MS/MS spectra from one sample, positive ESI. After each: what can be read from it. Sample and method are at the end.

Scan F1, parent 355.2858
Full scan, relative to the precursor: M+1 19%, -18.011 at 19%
peaks = [(81.0709, 22, "C6H9+"), (83.0862, 18, "C6H11+"), (95.0864, 28, "C7H11+"), (97.1019, 21, "C7H13+"), (109.1022, 20, "C8H13+"), (111.1179, 12, "C8H15+"), (123.1176, 14, "C9H15+"), (245.2274, 23, "C18H29+ (C3H10O4 lost)"), (253.2526, 9), (263.2385, 18, "C18H31O+ (C3H8O3 lost)"), (299.2586, 12), (308.9005, 62), (331.9183, 16), (355.2867, 100, "C21H39O4+ (precursor)")]
Call: The ion is C21H39O4+. Estimated probability 0.99. RT 22.8 min. Energy setting: 25.

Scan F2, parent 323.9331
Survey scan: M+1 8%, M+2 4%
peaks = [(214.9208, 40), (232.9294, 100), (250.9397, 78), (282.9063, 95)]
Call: Likely inorganic or metal-containing ion. Estimated probability 0.80. RT 22.8 min. Energy setting: 25.

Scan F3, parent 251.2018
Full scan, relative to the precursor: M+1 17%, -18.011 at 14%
peaks = [(81.0707, 20, "C6H9+ (C10H18O2 lost)"), (93.0707, 16, "C7H9+ (C9H18O2 lost)"), (95.0865, 28, "C7H11+ (C9H16O2 lost)"), (98.9850, 28), (107.0866, 17, "C8H11+ (C8H16O2 lost)"), (109.1020, 18, "C8H13+ (C8H14O2 lost)"), (121.1021, 21, "C9H13+ (C7H14O2 lost)"), (131.0866, 13, "C10H11+ (C6H16O2 lost)"), (133.1021, 16, "C10H13+ (C6H14O2 lost)"), (135.1178, 17, "C10H15+ (C6H12O2 lost)"), (215.1806, 22, "C16H23+ (2 H2O lost)"), (228.8269, 13), (233.1915, 25, "C16H25O+ (H2O lost)"), (251.2016, 100, "C16H27O2+ (precursor)")]
Call: The ion is C16H27O2+. Estimated probability 1.00. RT 22.8 min. Energy setting: 25.

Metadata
Organism: Mus musculus
Mass spectrometer: Thermo Q Exactive Plus Orbitrap
Genotype: wild type
Material: liver
Method: positive mode, reversed phase C18
Time: 16 weeks
Treatment: normal diet
This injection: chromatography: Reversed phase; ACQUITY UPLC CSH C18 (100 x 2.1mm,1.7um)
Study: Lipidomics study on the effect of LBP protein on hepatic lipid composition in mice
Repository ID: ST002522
